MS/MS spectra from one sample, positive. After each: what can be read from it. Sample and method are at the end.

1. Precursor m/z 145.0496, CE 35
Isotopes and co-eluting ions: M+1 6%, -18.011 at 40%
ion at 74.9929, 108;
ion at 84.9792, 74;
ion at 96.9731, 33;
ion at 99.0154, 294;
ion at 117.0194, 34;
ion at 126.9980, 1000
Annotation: Tentative composition C6H9O4+. A better scan would help confirm this. Much of the strong signal is not assigned to this ion. Retention 11.8 min.

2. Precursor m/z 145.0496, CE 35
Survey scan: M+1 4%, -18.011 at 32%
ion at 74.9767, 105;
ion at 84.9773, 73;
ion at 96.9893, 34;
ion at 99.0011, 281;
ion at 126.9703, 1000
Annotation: Tentative composition C6H9O4+. A better scan would help confirm this. Much of the strong signal is not assigned to this ion. Retention 11.9 min.

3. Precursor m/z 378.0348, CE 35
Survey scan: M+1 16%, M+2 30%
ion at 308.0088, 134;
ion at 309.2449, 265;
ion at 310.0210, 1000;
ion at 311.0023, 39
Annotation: Reads as inorganic or metal-containing ion. A better scan would help confirm this. (p = 0.78). Retention 11.9 min.

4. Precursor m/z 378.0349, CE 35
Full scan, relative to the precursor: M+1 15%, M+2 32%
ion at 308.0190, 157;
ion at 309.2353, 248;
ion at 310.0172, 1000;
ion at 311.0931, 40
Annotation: Reads as inorganic or metal-containing ion. A better scan would help confirm this. (p = 0.78). Retention 11.7 min.

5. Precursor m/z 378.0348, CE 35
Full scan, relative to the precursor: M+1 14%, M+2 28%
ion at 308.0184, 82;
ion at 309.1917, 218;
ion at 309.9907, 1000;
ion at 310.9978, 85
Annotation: Reads as inorganic or metal-containing ion. A better scan would help confirm this. (p = 0.78). Retention 11.7 min.

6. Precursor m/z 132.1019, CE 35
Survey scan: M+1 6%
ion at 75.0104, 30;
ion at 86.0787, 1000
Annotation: Tentative composition C6H14NO2+. Much of the strong signal is not assigned to this ion. Retention 11.8 min.

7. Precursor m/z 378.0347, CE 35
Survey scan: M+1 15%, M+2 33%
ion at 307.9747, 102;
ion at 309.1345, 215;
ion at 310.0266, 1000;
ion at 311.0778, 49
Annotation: Reads as inorganic or metal-containing ion. A better scan would help confirm this. (p = 0.78). Retention 11.8 min.

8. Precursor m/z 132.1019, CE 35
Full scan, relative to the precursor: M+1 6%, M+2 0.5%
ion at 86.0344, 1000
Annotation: Tentative composition C6H14NO2+. Much of the strong signal is not assigned to this ion. Retention 11.8 min.

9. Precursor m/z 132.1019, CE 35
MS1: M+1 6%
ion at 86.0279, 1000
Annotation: Ion formula C6H14NO2+; adduct and structure open. Much of the strong signal is not assigned to this ion. Retention 11.8 min.

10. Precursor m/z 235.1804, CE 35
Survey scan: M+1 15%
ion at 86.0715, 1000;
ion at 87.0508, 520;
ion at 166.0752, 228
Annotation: Tentative composition C14H23N2O+. (p = 0.61). Retention 11.8 min.

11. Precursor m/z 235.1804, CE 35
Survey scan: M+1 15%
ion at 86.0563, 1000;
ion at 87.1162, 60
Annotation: Tentative composition C14H23N2O+. A better scan would help confirm this. Much of the strong signal is not assigned to this ion. Retention 11.9 min.

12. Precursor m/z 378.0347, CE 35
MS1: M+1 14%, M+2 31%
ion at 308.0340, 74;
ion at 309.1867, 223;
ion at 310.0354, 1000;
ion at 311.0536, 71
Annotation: Reads as inorganic or metal-containing ion. A better scan would help confirm this. (p = 0.78). Retention 11.9 min.

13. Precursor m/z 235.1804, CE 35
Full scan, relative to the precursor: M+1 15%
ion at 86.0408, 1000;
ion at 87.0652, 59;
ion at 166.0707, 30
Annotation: Tentative composition C14H23N2O+. Much of the strong signal is not assigned to this ion. Retention 11.9 min.

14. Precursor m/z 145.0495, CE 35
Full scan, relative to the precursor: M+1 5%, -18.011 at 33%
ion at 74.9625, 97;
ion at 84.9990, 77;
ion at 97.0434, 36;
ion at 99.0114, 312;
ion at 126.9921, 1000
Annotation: Tentative composition C6H9O4+. A better scan would help confirm this. Much of the strong signal is not assigned to this ion. Retention 11.8 min.

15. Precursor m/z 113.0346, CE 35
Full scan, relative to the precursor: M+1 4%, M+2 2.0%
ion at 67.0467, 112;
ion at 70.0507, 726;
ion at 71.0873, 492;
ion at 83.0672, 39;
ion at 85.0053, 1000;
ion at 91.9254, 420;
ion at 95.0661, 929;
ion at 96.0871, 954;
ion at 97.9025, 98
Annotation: Tentative composition C4H5N2O2+. A better scan would help confirm this. Much of the strong signal is not assigned to this ion. Retention 11.7 min.

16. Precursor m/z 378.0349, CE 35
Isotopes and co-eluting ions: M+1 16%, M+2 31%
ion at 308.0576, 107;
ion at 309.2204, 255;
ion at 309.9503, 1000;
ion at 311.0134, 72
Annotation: Reads as inorganic or metal-containing ion. A better scan would help confirm this. (p = 0.78). Retention 11.9 min.

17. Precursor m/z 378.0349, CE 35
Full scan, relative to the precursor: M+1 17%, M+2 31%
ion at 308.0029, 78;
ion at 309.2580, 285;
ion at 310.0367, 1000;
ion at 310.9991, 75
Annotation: Reads as inorganic or metal-containing ion. A better scan would help confirm this. (p = 0.78). Retention 11.8 min.

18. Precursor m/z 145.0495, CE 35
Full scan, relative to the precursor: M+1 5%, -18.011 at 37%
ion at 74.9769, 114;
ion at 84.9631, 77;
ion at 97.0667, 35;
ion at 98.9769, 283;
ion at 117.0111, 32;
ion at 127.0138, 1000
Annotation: Tentative composition C6H9O4+. A better scan would help confirm this. Much of the strong signal is not assigned to this ion. Retention 11.9 min.

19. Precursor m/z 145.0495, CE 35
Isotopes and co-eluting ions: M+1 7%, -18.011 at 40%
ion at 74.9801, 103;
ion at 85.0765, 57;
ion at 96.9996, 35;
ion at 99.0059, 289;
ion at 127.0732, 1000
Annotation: Tentative composition C6H9O4+. A better scan would help confirm this. Much of the strong signal is not assigned to this ion. Retention 11.9 min.

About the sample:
Listed for the study as a whole: Jatropha curcas, blank sample
MS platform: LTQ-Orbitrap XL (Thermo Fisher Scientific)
Sample metadata: organism: Jatropha curcas; tissue: fruit; isolate: KDRI2022_SE15_JC0003
Title: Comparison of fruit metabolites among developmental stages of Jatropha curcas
